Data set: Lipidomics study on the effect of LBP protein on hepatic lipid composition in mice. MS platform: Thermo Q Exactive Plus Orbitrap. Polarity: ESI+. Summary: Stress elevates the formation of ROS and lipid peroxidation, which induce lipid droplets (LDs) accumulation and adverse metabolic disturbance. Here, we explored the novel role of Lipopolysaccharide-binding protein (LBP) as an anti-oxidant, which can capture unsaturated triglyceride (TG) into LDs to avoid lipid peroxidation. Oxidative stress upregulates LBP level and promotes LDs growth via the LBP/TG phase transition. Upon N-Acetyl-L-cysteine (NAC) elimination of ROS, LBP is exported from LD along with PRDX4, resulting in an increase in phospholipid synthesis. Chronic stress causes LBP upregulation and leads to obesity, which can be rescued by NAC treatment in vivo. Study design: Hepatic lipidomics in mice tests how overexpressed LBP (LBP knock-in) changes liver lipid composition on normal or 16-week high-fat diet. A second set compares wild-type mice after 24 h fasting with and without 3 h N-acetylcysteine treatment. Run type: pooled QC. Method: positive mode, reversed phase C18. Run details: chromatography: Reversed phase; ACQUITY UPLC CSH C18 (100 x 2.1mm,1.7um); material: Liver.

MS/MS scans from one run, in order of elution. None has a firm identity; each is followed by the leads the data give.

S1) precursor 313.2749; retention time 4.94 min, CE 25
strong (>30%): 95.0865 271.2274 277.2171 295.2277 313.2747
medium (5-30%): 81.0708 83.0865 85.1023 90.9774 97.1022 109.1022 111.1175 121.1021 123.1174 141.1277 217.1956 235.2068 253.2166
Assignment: Composition C19H37O3+; not identified further. Possibly formed in the source. The spectrum may be mixed.
Assigned peaks: m/z 313.2747 C19H37O3+ (precursor); m/z 235.2068 C16H27O+ (loss of C3H10O2); m/z 141.1277 C9H17O+; m/z 123.1174 C9H15+; m/z 111.1175 C8H15+; m/z 109.1022 C8H13+; m/z 97.1022 C7H13+; m/z 95.0865 C7H11+; m/z 85.1023 C6H13+; m/z 83.0865 C6H11+; m/z 81.0708 C6H9+

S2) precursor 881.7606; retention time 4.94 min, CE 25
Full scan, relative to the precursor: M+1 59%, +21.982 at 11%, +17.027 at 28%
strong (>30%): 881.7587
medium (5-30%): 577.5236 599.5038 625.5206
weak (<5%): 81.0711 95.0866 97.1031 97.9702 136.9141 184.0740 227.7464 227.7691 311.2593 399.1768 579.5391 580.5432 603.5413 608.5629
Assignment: Low-mass fragments fit 95.0866 C7H11+, 81.0711 C6H9+. No confident formula. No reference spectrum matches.

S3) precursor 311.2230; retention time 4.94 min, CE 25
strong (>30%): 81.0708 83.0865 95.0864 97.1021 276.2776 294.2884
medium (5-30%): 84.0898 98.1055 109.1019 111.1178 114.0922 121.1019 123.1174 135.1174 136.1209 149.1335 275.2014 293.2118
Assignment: Composition C18H31O4+; not identified further. This scan alone may not settle the call. The spectrum may be mixed.

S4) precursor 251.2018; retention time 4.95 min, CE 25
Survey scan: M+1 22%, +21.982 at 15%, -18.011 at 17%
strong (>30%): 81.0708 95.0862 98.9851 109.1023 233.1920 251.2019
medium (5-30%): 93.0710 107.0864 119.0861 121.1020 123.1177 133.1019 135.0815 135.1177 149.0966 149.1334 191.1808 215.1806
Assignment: Composition C16H27O2+; not identified further.
Assigned peaks: m/z 251.2019 C16H27O2+ (precursor); m/z 233.1920 C16H25O+ (loss of H2O); m/z 215.1806 C16H23+ (loss of 2 H2O); m/z 191.1808 C14H23+ (loss of C2H4O2); m/z 149.1334 C11H17+; m/z 149.0966 C10H13O+; m/z 135.1177 C10H15+; m/z 135.0815 C9H11O+; m/z 133.1019 C10H13+; m/z 123.1177 C9H15+; m/z 119.0861 C9H11+; m/z 109.1023 C8H13+; m/z 107.0864 C8H11+; m/z 95.0862 C7H11+; m/z 93.0710 C7H9+; m/z 81.0708 C6H9+

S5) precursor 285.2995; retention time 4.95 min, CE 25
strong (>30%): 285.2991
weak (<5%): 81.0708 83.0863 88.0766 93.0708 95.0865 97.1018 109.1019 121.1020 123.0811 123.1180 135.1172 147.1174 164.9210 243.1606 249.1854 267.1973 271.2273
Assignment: Tentative composition C18H38NO+. The selected precursor is its M+1 isotope peak.

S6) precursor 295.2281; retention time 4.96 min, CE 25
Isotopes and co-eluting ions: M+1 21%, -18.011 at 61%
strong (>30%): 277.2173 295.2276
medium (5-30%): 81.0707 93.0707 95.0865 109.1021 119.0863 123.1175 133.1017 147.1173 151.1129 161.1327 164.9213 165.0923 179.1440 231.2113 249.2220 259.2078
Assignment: Composition C18H31O3+; not identified further.

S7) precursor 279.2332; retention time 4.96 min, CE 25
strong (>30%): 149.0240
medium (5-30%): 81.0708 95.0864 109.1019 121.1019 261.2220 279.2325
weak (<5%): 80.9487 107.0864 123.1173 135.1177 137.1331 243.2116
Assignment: Composition C18H31O2+; not identified further. Some main peaks are unassigned, so the spectrum may be mixed. The spectrum may be mixed.

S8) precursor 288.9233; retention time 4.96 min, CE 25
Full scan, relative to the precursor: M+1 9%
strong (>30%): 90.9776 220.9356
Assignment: Likely inorganic or metal-containing ion.
